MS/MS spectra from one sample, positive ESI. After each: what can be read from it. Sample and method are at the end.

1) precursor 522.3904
strong (>30%): 350.377 [C24H48N+] 368.388 [C24H50NO+]
medium (5-30%): 448.354 [C24H51NO4P+ loss of C3H6O2] 504.380 [C27H55NO5P+ loss of H2O] 522.390 [C27H57NO6P+ (precursor)]
weak (<5%): 155.010 [C3H8O5P+]
ID: A weak lead: LPE O-22:1, C27H56NO6P, [M+H]+. Observed at 41.7 min.

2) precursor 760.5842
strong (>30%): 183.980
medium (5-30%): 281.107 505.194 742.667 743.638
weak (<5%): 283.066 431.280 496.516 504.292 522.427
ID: A weak lead: PC 34:1, C42H82NO8P, [M+H]+. Observed at 41.1 min.

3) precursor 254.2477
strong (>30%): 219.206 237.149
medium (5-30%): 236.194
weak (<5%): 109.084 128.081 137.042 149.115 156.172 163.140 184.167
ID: Ion formula probably C16H32NO+. This scan alone may not settle the call. Some main peaks are unassigned, so the spectrum may be mixed. Observed at 41.2 min.

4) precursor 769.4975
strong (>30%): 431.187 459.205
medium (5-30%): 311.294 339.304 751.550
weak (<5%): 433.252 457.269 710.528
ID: Ion formula probably C40H75NaO10P+. Some main peaks are unassigned, so the spectrum may be mixed. Observed at 41.3 min.

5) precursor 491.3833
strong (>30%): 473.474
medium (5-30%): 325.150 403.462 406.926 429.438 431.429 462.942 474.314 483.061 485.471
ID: Ion formula probably C29H51N2O4+. This scan alone may not settle the call. Some main peaks are unassigned, so the spectrum may be mixed. Observed at 41.7 min.

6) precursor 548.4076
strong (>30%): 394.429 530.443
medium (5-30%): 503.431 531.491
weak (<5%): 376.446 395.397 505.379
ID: Ion formula probably C29H59NO6P+. This scan alone may not settle the call. Some main peaks are unassigned, so the spectrum may be mixed. Observed at 41.5 min.

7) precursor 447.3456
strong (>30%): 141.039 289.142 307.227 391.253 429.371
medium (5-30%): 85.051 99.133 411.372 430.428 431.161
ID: Ion formula probably C28H47O4+. Some main peaks are unassigned, so the spectrum may be mixed. Observed at 41.3 min.

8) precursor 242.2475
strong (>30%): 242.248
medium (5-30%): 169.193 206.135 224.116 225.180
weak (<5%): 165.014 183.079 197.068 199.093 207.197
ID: Ion formula probably C15H32NO+. This scan alone may not settle the call. Observed at 41.2 min.

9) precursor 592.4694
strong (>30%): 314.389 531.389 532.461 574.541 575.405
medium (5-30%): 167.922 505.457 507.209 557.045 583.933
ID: Composition C32H67NO6P+; not identified further. This scan alone may not settle the call. Observed at 41.5 min.

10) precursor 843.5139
strong (>30%): 339.289 [C21H39O3+] 385.273 [C25H37O3+] 407.255 459.247 [C21H41NaO7P+] 505.232 [C25H39NaO7P+]
medium (5-30%): 120.966 195.002 [C3H9NaO6P+] 361.271 [C21H38NaO3+]
weak (<5%): 184.072 487.225
ID: Ion formula probably C46H77NaO10P+. Observed at 41.1 min.

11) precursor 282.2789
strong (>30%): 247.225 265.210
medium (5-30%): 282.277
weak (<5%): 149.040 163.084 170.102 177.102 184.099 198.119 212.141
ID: Composition C18H36NO+; not identified further. This scan alone may not settle the call. Some main peaks are unassigned, so the spectrum may be mixed. Observed at 41.4 min.

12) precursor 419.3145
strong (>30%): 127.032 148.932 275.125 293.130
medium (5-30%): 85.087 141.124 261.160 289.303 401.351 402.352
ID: Composition C26H43O4+; not identified further. This scan alone may not settle the call. Some main peaks are unassigned, so the spectrum may be mixed. Observed at 41.7 min.

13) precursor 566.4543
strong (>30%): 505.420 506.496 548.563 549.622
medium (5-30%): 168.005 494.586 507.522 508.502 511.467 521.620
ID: Composition C30H65NO6P+; not identified further. This scan alone may not settle the call. Some main peaks are unassigned, so the spectrum may be mixed. Observed at 41.7 min.

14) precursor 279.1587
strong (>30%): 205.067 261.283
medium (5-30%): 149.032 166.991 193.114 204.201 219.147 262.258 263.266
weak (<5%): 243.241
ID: Composition C16H23O4+; not identified further. This scan alone may not settle the call. Some main peaks are unassigned, so the spectrum may be mixed. Observed at 41.4 min.

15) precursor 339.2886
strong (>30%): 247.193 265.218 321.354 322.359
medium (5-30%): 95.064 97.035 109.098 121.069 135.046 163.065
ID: Composition C21H39O3+; not identified further. This scan alone may not settle the call. Observed at 41.6 min.

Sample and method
Species: Homo sapiens
Instrument: LTQ Orbitrap Velos
Preparation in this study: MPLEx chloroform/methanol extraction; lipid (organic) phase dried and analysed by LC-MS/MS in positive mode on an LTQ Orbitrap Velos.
Treatment: MERS-CoV delta16 mutant infection
Method: lipidomics, positive mode
Material: Calu-3 2B4 cells
Time: 7 hours
Project: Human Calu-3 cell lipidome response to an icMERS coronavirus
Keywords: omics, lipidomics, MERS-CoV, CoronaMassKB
